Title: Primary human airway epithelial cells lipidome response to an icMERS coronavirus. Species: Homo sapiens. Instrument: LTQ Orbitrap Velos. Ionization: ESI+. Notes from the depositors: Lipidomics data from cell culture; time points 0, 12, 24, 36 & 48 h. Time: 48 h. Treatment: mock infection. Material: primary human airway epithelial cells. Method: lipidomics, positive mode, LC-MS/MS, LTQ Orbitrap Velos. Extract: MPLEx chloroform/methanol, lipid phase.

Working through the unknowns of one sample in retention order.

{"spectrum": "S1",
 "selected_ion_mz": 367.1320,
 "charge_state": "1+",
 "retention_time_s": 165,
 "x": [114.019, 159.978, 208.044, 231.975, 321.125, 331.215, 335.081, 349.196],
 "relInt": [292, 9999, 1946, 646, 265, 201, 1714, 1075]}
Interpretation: Ion formula C17H23N2O5S+; adduct and structure open. A better scan would help confirm this. Some main peaks are unassigned, so the spectrum may be mixed.

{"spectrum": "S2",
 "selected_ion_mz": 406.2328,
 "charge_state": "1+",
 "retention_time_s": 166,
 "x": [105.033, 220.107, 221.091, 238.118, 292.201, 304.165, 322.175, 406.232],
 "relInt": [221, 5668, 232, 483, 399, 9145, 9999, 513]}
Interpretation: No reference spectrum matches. Formula candidates: C21H32N3O5+ (100% of fragment height). Top candidate: [M+H]+ of C21H31N3O5. If C21H32N3O5+: peaks explained: 322.175 C16H24N3O4+, 304.165 C16H22N3O3+, 238.118 C11H16N3O3+, 220.107 C11H14N3O2+.

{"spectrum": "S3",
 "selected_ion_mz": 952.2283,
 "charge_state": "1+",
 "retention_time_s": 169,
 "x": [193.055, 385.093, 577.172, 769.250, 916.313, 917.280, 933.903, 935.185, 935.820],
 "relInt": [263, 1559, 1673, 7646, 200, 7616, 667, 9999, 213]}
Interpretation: Ion formula probably C48H42NO20+. A better scan would help confirm this.

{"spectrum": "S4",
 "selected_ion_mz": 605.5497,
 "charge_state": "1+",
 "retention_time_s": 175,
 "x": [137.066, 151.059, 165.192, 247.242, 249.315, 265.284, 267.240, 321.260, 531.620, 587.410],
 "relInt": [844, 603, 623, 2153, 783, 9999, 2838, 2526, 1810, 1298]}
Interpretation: Ion formula probably C39H73O4+.

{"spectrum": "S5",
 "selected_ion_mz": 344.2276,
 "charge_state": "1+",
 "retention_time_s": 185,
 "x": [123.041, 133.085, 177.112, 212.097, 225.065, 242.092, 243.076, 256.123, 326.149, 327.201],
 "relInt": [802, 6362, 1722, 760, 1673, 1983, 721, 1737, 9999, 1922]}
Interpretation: Ion formula C14H34NO8+; adduct and structure open. Some main peaks are unassigned, so the spectrum may be mixed.

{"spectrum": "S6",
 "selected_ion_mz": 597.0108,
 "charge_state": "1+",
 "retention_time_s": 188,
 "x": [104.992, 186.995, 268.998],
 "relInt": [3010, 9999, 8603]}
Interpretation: Reads as salt cluster ion (C14H21O14Na8+).

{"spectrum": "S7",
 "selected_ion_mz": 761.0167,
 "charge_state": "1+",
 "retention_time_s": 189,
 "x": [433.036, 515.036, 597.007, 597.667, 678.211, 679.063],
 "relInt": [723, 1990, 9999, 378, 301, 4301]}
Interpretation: Reads as salt cluster ion (C18H27O18Na10+). A better scan would help confirm this.

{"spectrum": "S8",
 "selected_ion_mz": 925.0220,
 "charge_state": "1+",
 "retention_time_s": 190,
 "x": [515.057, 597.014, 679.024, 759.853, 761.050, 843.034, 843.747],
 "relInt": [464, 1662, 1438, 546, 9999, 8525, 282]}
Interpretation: Reads as salt cluster ion (C22H33O22Na12+). A better scan would help confirm this.

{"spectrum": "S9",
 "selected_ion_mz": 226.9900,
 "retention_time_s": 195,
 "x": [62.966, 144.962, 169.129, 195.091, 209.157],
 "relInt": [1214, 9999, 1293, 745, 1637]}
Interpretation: Reads as inorganic or metal-containing ion. A better scan would help confirm this.

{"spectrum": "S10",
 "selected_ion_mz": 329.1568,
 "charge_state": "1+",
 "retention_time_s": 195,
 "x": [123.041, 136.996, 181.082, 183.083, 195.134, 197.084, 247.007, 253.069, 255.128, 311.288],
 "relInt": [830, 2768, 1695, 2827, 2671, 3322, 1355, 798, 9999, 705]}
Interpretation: Ion formula probably C14H26NaO7+. A better scan would help confirm this. Some main peaks are unassigned, so the spectrum may be mixed.

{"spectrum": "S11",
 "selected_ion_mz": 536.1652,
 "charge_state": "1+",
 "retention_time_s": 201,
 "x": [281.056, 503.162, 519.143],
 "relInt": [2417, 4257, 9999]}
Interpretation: Reads as siloxane background ion. A better scan would help confirm this.

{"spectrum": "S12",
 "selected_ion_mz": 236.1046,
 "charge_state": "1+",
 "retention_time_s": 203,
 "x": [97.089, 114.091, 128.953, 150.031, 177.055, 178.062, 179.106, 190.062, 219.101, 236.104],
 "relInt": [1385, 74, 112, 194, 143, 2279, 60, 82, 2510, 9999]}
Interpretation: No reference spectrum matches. Formula candidates: C9H19NO4P+ (91% of fragment height).

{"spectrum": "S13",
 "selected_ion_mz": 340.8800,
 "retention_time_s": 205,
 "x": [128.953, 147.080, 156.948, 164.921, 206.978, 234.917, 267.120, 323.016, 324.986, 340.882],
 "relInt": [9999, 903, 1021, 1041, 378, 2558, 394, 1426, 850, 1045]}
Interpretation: Reads as inorganic or metal-containing ion.

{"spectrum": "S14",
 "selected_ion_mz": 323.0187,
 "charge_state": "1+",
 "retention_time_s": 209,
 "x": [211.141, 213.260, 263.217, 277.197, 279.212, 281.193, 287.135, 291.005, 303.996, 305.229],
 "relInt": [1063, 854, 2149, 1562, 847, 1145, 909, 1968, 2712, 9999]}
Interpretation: Ion formula probably C9H13N2O7P2+. Some main peaks are unassigned, so the spectrum may be mixed.

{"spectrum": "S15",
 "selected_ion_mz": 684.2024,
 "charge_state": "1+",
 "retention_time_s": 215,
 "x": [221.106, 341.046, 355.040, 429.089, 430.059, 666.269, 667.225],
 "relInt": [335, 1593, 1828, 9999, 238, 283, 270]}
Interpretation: Reads as siloxane background ion. A better scan would help confirm this.

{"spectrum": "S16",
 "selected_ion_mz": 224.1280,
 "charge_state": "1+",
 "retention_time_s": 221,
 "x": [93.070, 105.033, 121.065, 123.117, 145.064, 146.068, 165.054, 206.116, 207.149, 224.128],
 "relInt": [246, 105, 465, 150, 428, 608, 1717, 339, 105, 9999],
 "annotation": ["C7H9+", "C7H5O+", "C8H9O+", "C9H15+", "C10H9O+ (C2H9NO2 lost)", "", "C9H9O3+ (C3H9N lost)", "", "", "precursor"]}
Interpretation: Ion formula probably C12H18NO3+.

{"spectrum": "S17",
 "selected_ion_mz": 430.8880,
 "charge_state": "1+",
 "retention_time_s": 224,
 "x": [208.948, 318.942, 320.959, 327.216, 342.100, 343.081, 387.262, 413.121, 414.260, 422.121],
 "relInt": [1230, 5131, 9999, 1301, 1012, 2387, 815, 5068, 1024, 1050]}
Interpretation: Reads as inorganic or metal-containing ion. A better scan would help confirm this.

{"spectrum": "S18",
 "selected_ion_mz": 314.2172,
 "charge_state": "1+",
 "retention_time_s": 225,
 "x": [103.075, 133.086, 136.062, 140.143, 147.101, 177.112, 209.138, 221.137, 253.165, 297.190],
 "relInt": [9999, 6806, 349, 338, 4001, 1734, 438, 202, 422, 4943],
 "annotation": ["C5H11O2+", "C6H13O3+", "", "", "C7H15O3+", "", "C9H21O5+", "", "C11H25O6+ (C2H7NO lost)", "C13H29O7+ (NH3 lost)"]}
Interpretation: [M+NH4]+ of C13H28O7; best candidate, uncertain: hexaethylene glycol monomethyl ether, COCCOCCOCCOCCOCCOCCO.
Ranked candidates for C13H28O7 [M+NH4]+: hexaethylene glycol monomethyl ether, COCCOCCOCCOCCOCCOCCO (67%); not listed (33%)

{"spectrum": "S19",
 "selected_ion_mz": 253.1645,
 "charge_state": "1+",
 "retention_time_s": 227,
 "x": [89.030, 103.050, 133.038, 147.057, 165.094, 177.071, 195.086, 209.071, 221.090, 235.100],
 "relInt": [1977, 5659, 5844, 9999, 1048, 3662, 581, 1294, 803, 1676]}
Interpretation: Ion formula C11H25O6+; adduct and structure open. A better scan would help confirm this. Some main peaks are unassigned, so the spectrum may be mixed.

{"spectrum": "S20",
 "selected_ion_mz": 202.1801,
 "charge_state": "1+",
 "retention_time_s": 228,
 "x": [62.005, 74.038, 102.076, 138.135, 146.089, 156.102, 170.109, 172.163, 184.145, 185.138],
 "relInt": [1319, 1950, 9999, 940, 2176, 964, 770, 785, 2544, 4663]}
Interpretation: Ion formula C11H24NO2+; adduct and structure open. Some main peaks are unassigned, so the spectrum may be mixed.

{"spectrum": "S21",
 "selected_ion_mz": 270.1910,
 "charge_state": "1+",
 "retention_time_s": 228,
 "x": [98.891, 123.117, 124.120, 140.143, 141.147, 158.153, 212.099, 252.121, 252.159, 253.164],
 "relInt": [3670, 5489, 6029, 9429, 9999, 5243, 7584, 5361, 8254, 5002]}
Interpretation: Ion formula C11H28NO6+; adduct and structure open. This ion alone may not settle the call.

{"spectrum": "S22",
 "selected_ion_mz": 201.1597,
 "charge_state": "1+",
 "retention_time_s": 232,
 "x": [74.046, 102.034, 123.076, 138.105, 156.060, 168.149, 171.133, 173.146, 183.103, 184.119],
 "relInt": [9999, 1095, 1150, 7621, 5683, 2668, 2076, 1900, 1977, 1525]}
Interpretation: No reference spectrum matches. Formula: undetermined.

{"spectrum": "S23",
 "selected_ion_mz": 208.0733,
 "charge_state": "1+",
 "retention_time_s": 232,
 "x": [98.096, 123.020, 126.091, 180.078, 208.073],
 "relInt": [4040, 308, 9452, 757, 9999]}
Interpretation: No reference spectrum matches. Formula candidates: C7H15NO4P+ (91% of fragment height). If C7H15NO4P+: fragment formulas: 180.078 C6H15NO3P+, 126.091 C7H12NO+, 98.096 C6H12N+.

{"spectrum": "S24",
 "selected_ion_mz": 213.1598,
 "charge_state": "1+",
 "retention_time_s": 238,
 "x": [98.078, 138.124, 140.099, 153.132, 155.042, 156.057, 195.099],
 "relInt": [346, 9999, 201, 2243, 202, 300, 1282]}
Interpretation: Ion formula probably C11H21N2O2+. Some main peaks are unassigned, so the spectrum may be mixed.

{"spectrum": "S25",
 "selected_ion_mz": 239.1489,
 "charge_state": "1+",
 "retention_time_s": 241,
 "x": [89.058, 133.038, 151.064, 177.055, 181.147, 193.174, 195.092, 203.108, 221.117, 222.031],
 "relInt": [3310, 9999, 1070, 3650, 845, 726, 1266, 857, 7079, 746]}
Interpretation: Ion formula C10H23O6+; adduct and structure open. A better scan would help confirm this. Some main peaks are unassigned, so the spectrum may be mixed.

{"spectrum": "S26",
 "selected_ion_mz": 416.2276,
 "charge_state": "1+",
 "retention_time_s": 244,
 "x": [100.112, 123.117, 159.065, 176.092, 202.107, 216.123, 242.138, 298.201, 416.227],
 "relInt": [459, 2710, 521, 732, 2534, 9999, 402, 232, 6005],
 "annotation": ["C6H14N+", "C9H15+", "C7H11O4+", "C7H14NO4+", "C9H16NO4+", "C10H18NO4+", "C12H20NO4+", "", "precursor"]}
Interpretation: Ion C20H34NO8+, likely [M+H]+ of C20H33NO8; structure open.
Ranked candidates for C20H33NO8 [M+H]+: COC(=O)CCC(=O)OCCN1C(C)(C)CC(OC(=O)CCC(=O)O)CC1(C)C (in silico) (13%); not listed (87%)

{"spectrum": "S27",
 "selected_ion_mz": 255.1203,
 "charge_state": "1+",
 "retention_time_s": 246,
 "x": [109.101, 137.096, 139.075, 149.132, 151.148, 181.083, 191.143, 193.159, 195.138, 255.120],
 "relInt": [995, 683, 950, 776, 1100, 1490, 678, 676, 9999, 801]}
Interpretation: Ion formula probably C11H20NaO5+. The call may need more than this one scan. Some main peaks are unassigned, so the spectrum may be mixed.

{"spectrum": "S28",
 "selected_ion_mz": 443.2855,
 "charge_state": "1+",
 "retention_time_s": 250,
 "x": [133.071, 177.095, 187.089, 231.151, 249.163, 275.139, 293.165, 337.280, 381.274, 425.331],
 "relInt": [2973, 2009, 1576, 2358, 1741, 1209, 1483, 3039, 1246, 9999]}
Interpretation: Ion formula probably C20H43O10+. A better scan would help confirm this. Some main peaks are unassigned, so the spectrum may be mixed.

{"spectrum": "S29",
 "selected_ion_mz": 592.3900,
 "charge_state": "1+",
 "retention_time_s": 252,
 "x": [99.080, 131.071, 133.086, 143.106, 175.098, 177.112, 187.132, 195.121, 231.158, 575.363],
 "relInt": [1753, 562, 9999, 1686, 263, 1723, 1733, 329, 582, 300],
 "annotation": ["C6H11O+", "C6H11O3+", "C6H13O3+", "C8H15O2+", "", "C8H17O4+", "C10H19O3+", "", "C12H23O4+", ""]}
Interpretation: Ion formula probably C26H58NO13+.
Ranked candidates for C26H54O13 [M+NH4]+: OCCOCCOCCOCCOCCOCCCCOCCOCCOCCOCCOCCOCCO (15%); not listed (85%)

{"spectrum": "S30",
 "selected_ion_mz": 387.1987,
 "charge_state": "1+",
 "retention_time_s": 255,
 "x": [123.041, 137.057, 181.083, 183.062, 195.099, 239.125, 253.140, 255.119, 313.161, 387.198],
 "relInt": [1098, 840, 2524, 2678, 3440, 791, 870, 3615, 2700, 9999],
 "annotation": ["C5H8NaO2+", "C6H10NaO2+", "C8H14NaO3+", "C7H12NaO4+", "C9H16NaO3+", "C11H20NaO4+", "C12H22NaO4+", "C11H20NaO5+", "C14H26NaO6+ (C3H6O2 lost)", "precursor"]}
Interpretation: Ion C17H32NaO8+, likely [M+Na]+ of C17H32O8; structure open.
